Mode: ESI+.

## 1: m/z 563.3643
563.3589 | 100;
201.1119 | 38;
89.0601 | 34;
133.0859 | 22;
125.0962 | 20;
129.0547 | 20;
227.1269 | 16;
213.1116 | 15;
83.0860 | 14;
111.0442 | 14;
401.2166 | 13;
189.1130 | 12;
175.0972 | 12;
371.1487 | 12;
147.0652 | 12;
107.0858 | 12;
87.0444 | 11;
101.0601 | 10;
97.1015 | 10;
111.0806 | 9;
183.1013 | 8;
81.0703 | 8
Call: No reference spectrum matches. Formula: undetermined. By mass alone: 129.0547 C6H9O3+, 125.0962 C8H13O+, 111.0806 C7H11O+, 111.0442 C6H7O2+, 107.0858 C8H11+, 101.0601 C5H9O2+, 97.1015 C7H13+, 89.0601 C4H9O2+, 87.0444 C4H7O2+, 83.0860 C6H11+, 81.0703 C6H9+. Retention 265 s.

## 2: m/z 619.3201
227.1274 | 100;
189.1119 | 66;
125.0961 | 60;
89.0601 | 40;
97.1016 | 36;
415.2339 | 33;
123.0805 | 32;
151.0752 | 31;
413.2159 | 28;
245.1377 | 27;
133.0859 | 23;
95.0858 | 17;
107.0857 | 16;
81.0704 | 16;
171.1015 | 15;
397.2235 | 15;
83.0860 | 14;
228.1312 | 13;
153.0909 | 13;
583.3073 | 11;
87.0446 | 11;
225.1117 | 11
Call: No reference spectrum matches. Candidate ion formulas, none certain: C30H48N2NaO10+ 0.14. By mass alone: 125.0961 C8H13O+, 123.0805 C8H11O+, 107.0857 C8H11+, 97.1016 C7H13+, 95.0858 C7H11+, 89.0601 C4H9O2+, 87.0446 C4H7O2+, 83.0860 C6H11+, 81.0704 C6H9+. Retention 265 s.

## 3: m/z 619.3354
227.1274 | 100 C12H19O4+;
189.1119 | 61 C9H17O4+;
125.0961 | 57 C8H13O+;
89.0601 | 40 C4H9O2+;
97.1016 | 32 C7H13+;
151.0753 | 31 C9H11O2+;
123.0805 | 29 C8H11O+;
245.1378 | 27 C12H21O5+;
413.2159 | 26 C21H33O8+;
415.2335 | 25 C21H35O8+;
133.0859 | 25;
95.0859 | 18 C7H11+;
81.0703 | 17 C6H9+;
153.0909 | 16 C9H13O2+;
107.0858 | 16 C8H11+;
397.2229 | 15 C21H33O7+;
228.1303 | 15;
83.0860 | 12 C6H11+;
87.0444 | 12 C4H7O2+;
395.2049 | 12;
171.1015 | 12 C9H15O3+;
157.1219 | 11 C9H17O2+
Call: Tentative composition C30H51O13+. Retention 267 s.

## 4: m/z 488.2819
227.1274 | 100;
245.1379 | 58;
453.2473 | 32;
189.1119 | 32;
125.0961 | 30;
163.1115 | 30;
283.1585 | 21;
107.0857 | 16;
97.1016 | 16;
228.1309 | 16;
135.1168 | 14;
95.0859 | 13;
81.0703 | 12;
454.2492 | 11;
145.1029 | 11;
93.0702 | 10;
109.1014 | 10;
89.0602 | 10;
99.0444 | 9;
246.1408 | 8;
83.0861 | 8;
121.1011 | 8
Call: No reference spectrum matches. Formula: undetermined. Neutral losses: H2O + NH3 to 453.2473. By mass alone: 135.1168 C10H15+, 125.0961 C8H13O+, 121.1011 C9H13+, 109.1014 C8H13+, 107.0857 C8H11+, 99.0444 C5H7O2+, 97.1016 C7H13+, 95.0859 C7H11+, 93.0702 C7H9+, 89.0602 C4H9O2+, 83.0861 C6H11+, 81.0703 C6H9+. Retention 264 s.

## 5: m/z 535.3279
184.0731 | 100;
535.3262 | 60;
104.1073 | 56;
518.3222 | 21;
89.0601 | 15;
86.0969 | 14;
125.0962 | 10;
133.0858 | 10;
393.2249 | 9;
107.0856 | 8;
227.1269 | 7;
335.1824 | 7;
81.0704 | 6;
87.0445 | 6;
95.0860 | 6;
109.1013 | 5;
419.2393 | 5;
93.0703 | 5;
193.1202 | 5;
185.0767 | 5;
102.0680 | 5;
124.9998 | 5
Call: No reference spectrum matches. Formula: undetermined. By mass alone: 125.0962 C8H13O+, 109.1013 C8H13+, 107.0856 C8H11+, 104.1073 C5H14NO+, 95.0860 C7H11+, 93.0703 C7H9+, 89.0601 C4H9O2+, 87.0445 C4H7O2+, 86.0969 C5H12N+, 81.0704 C6H9+. Retention 266 s.

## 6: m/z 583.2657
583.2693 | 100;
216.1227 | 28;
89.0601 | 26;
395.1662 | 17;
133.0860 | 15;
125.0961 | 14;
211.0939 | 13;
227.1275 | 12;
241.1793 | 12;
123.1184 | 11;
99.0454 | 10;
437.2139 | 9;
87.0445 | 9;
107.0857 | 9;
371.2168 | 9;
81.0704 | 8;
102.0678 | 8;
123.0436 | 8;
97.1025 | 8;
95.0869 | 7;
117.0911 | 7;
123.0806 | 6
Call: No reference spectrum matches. Formula: undetermined. By mass alone: 125.0961 C8H13O+, 123.0806 C8H11O+, 117.0911 C6H13O2+, 107.0857 C8H11+, 89.0601 C4H9O2+, 87.0445 C4H7O2+, 81.0704 C6H9+. Retention 267 s.

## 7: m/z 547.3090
125.0961 | 100 C8H13O+;
227.1273 | 97 C12H19O4+;
189.1119 | 91 C9H17O4+;
83.0860 | 80 C6H11+;
175.0963 | 77 C8H15O4+;
213.1118 | 71 C11H17O4+;
97.1015 | 63 C7H13+;
111.0806 | 51 C7H11O+;
245.1377 | 43 C12H21O5+;
143.0701 | 40 C7H11O3+;
355.2106 | 34 C19H31O6+;
511.2893 | 32 C27H43O9+;
373.2219 | 31 C19H33O7+;
341.1954 | 31 C18H29O6+;
529.2996 | 29 C27H45O10+;
89.0601 | 27 C4H9O2+;
157.0859 | 26 C8H13O3+;
129.0910 | 25 C7H13O2+;
359.2056 | 24 C18H31O7+;
369.2321 | 23;
231.1217 | 23;
107.0858 | 23 C8H11+
Call: Tentative composition C27H47O11+. Retention 267 s.

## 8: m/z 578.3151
227.1273 | 100 C12H19O4+;
213.1117 | 52 C11H17O4+;
189.1118 | 36 C9H17O4+;
125.0961 | 36 C8H13O+;
373.1851 | 29 C18H29O8+;
199.0961 | 22 C10H15O4+;
175.0964 | 21 C8H15O4+;
89.0601 | 21 C4H9O2+;
97.1015 | 20 C7H13+;
401.2164 | 19 C20H33O8+;
83.0860 | 18 C6H11+;
143.0702 | 18 C7H11O3+;
387.1997 | 17;
397.2211 | 17 C21H33O7+;
525.2679 | 16 C27H41O10+;
415.2323 | 15 C21H35O8+;
228.1307 | 15;
543.2758 | 15;
245.1375 | 15 C12H21O5+;
383.2054 | 13 C20H31O7+;
111.0806 | 13 C7H11O+;
133.0859 | 11
Call: Tentative composition C27H48NO12+. Retention 266 s.

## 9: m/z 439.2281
439.2289 | 100 C21H36NaO8+ (precursor);
318.2785 | 10;
89.0602 | 8 C4H9O2+;
320.2938 | 8;
125.0962 | 8 C8H13O+;
109.1015 | 7 C8H13+;
107.0857 | 7 C8H11+;
133.1011 | 7;
81.0704 | 6 C6H9+;
97.1026 | 6;
95.0859 | 6 C7H11+;
151.1136 | 5;
133.0861 | 5;
93.0703 | 4 C7H9+;
253.1429 | 4 C14H21O4+;
227.1273 | 4 C12H19O4+;
149.0961 | 4 C10H13O+;
83.0860 | 4 C6H11+;
109.0663 | 4;
123.0805 | 4 C8H11O+;
91.0556 | 3;
119.0870 | 3
Call: Tentative composition C21H36NaO8+. A better scan would help confirm this. (p = 0.51). Retention 265 s.

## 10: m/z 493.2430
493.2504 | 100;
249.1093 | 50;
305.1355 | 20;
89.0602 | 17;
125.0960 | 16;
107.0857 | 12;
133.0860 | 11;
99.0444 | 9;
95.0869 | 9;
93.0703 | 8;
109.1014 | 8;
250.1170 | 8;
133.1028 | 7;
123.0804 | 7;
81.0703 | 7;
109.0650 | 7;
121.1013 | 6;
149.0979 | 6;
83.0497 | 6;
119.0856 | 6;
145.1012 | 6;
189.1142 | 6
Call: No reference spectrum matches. Formula: undetermined. By mass alone: 145.1012 C11H13+, 125.0960 C8H13O+, 123.0804 C8H11O+, 121.1013 C9H13+, 119.0856 C9H11+, 109.1014 C8H13+, 109.0650 C7H9O+, 107.0857 C8H11+, 99.0444 C5H7O2+, 93.0703 C7H9+, 89.0602 C4H9O2+, 83.0497 C5H7O+, 81.0703 C6H9+. Retention 264 s.

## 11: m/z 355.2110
167.1065 | 100 C10H15O2+;
107.0858 | 83 C8H11+;
149.0960 | 17 C10H13O+;
189.1120 | 15 C9H17O4+;
121.1013 | 15 C9H13+;
125.0962 | 14 C8H13O+;
168.1100 | 13;
95.0859 | 10 C7H11+;
93.0703 | 9 C7H9+;
97.1016 | 9 C7H13+;
108.0893 | 8;
81.0704 | 7 C6H9+;
355.2113 | 7 C19H31O6+ (precursor);
109.1013 | 7 C8H13+;
99.0444 | 4 C5H7O2+;
111.0805 | 4 C7H11O+;
153.0908 | 4 C9H13O2+;
123.0806 | 4 C8H11O+;
83.0859 | 4 C6H11+;
109.0653 | 4 C7H9O+
Call: Likely formula C19H30O6 ([M+H]+, ion C19H31O6+). (p = 0.87). Retention 264 s.

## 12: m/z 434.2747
227.1274 | 100 C12H19O4+;
125.0961 | 85 C8H13O+;
399.2372 | 84 C21H35O7+;
139.0501 | 63;
109.1014 | 49 C8H13+;
189.1118 | 46 C9H17O4+;
97.1015 | 39 C7H13+;
245.1378 | 39 C12H21O5+;
107.0858 | 35 C8H11+;
229.1431 | 31 C12H21O4+;
91.0546 | 26 C7H7+;
81.0704 | 25 C6H9+;
400.2419 | 23;
228.1305 | 23;
83.0861 | 18 C6H11+;
95.0859 | 18 C7H11+;
93.0702 | 18 C7H9+;
89.0600 | 17 C4H9O2+;
173.1182 | 16 C9H17O3+;
417.2700 | 15;
119.0858 | 15 C9H11+;
121.0398 | 15
Call: Likely formula C21H36O8 ([M+NH4]+, ion C21H40NO8+). (p = 0.96). Retention 267 s.

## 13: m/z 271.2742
240.2318 | 100 C15H30NO+;
271.2738 | 38 C16H35N2O+ (precursor);
241.2351 | 21;
254.2473 | 14 C16H32NO+;
254.2109 | 6
Call: Tentatively N-[3-(methylamino)propyl]dodecanamide, CCCCCCCCCCCC(=O)NCCCNC or a related isomer (C16H34N2O, [M+H]+). (p = 0.65). Retention 266 s.
Structure candidates for C16H34N2O [M+H]+, most likely first: N-[3-(methylamino)propyl]dodecanamide, CCCCCCCCCCCC(=O)NCCCNC: 0.65; something else: 0.35

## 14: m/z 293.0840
156.9953 | 100 C6H5O3S+;
293.0838 | 58 C15H17O4S+ (precursor);
251.0368 | 27 C12H11O4S+;
121.0397 | 15;
109.0286 | 15 C6H5O2+;
111.0442 | 12 C6H7O2+;
157.9986 | 7;
107.0857 | 6 C8H11+;
252.0399 | 4;
81.0704 | 4 C6H9+;
95.0859 | 4 C7H11+;
93.0702 | 4 C7H9+;
211.0750 | 4 C14H11O2+;
151.1115 | 4
Call: Tentatively 4-((4-Isopropoxyphenyl)sulfonyl)phenol, CC(C)Oc1ccc(S(=O)(=O)c2ccc(O)cc2)cc1 (C15H16O4S, [M+H]+). Class: Benzene and substituted derivatives. (p = 0.59). Retention 266 s.
Structure candidates for C15H16O4S [M+H]+, most likely first: 4-((4-Isopropoxyphenyl)sulfonyl)phenol, CC(C)Oc1ccc(S(=O)(=O)c2ccc(O)cc2)cc1: 0.59; something else: 0.41

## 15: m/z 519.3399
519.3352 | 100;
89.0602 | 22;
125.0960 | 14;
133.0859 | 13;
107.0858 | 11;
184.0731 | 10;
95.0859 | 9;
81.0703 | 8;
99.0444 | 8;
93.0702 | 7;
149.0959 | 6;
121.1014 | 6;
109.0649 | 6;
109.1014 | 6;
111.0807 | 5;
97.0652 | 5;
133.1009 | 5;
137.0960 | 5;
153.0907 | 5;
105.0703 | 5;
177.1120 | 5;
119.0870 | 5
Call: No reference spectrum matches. Candidate ion formulas, none certain: C29H47N2O6+ 0.32. By mass alone: 137.0960 C9H13O+, 125.0960 C8H13O+, 121.1014 C9H13+, 111.0807 C7H11O+, 109.1014 C8H13+, 109.0649 C7H9O+, 107.0858 C8H11+, 105.0703 C8H9+, 99.0444 C5H7O2+, 97.0652 C6H9O+, 95.0859 C7H11+, 93.0702 C7H9+, 89.0602 C4H9O2+, 81.0703 C6H9+. Retention 265 s.

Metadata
Listed for the study as a whole: Homo sapiens, environmental samples
Mass spectrometer: Orbitrap (Q-Exactive)
Study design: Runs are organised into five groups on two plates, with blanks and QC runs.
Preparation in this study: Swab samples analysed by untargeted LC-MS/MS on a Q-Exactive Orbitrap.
Sample: material: swab
